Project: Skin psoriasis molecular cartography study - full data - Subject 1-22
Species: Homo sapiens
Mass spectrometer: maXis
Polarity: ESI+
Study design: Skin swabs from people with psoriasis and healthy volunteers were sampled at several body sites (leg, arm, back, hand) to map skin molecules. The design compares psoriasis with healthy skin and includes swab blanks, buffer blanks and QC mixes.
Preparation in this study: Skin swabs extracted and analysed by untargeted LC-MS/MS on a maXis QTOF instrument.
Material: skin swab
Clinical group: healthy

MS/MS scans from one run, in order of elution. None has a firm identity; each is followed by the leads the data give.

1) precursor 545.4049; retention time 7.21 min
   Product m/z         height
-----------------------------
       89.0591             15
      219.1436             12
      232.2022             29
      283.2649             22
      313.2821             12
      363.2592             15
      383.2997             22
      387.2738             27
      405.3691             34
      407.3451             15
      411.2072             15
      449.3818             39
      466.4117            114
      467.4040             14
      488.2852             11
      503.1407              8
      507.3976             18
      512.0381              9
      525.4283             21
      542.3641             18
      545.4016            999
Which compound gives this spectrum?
Best ion formula, uncertain: C28H58NaO8+. Another ion of the same compound would help confirm this.

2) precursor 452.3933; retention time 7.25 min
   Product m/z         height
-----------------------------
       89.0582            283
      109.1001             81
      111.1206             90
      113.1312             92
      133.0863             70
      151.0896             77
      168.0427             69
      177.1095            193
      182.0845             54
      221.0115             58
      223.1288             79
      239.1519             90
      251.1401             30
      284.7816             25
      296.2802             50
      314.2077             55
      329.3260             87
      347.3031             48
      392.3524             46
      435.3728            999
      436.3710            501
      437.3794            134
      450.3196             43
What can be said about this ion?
Composition C24H54NO6+; not identified further. A better scan would help confirm this.

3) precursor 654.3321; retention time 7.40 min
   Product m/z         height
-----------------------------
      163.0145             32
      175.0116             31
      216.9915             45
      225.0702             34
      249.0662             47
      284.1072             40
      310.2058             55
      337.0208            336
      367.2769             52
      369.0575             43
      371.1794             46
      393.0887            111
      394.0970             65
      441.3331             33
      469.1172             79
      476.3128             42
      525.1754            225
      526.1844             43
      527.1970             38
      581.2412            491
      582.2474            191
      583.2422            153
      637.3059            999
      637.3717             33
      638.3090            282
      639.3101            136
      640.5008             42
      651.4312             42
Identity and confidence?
Best ion formula, uncertain: C33H54NO8P2+. The call may need more than this one scan. Confidence 0.66.
Possible structures for C33H50O8P2 [M+NH4]+ (probability): CC(C)(C)c1ccc(OP2(=O)OCC3(CO2)COP(=O)(Oc2ccc(C(C)(C)C)cc2C(C)(C)C)OC3)c(C(C)(C)C)c1 0.34; none of these 0.66
Peaks: 637.3059 C33H51O8P2+ (NH3 lost); 583.2422 C28H43NO8P2+•; 581.2412 C29H43O8P2+ (C4H11N lost); 469.1172 C21H27O8P2+; 394.0970 C18H22NO5P2+; 371.1794 C22H28O3P+

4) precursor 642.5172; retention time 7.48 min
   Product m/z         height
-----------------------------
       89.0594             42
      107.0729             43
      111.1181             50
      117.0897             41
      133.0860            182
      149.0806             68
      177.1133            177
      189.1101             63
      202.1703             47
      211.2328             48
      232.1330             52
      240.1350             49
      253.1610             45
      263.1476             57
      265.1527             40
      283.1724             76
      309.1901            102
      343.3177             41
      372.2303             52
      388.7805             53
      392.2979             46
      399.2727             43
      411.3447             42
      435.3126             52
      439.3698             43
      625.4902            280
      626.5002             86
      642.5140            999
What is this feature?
Ion C33H72NO10+, likely [M+NH4]+ of C33H68O10; structure open. A better scan would help confirm this. Confidence 0.70.
Peaks: 642.5140 C33H72NO10+ (precursor); 625.4902 C33H69O10+ (NH3 lost); 343.3177 C21H43O3+; 309.1901 C14H29O7+; 263.1476 C12H23O6+; 240.1350 C13H20O4+•; 232.1330 C14H18NO2+; 202.1703 C15H22+•; 177.1133 C8H17O4+; 149.0806 C6H13O4+; 133.0860 C6H13O3+; 117.0897 C6H13O2+; 89.0594 C4H9O2+

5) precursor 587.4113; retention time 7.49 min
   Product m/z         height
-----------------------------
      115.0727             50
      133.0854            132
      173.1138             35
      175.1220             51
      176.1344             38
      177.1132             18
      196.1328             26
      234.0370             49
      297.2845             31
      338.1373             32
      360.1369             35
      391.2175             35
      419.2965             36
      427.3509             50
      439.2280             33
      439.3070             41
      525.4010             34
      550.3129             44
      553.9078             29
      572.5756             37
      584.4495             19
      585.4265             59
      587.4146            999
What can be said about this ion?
Best ion formula, uncertain: C30H60NaO9+. Another ion of the same compound would help confirm this.

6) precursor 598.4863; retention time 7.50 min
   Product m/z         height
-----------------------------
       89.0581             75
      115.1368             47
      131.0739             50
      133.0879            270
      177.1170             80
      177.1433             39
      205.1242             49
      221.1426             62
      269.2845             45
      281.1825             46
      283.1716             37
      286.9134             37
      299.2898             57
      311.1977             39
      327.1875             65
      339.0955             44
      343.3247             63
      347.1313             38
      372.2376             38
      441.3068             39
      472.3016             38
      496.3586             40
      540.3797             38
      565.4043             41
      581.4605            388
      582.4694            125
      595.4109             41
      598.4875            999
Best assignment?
Best ion formula, uncertain: C31H68NO9+. A better scan would help confirm this. Confidence 0.70.
Peaks: 598.4875 C31H68NO9+ (precursor); 581.4605 C31H65O9+ (NH3 lost); 441.3068 C21H45O9+; 269.2845 C18H37O+; 221.1426 C13H19NO2+•

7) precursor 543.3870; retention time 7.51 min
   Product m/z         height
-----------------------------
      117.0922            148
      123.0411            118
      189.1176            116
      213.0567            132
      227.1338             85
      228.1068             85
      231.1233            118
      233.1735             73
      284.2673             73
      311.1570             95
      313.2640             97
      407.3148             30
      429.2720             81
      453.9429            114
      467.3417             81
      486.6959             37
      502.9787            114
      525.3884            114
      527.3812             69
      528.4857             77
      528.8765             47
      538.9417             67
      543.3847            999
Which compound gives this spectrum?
Composition C28H56NaO8+; not identified further. Another ion of the same compound would help confirm this.

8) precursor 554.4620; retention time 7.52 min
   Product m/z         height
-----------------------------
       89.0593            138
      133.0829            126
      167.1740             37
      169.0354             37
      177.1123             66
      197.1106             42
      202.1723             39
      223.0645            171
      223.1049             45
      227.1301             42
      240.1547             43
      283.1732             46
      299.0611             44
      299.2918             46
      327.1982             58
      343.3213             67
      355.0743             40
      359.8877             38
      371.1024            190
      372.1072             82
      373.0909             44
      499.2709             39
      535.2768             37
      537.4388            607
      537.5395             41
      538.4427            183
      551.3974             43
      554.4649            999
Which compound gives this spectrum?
Best ion formula, uncertain: C29H64NO8+. Another ion of the same compound would help confirm this.
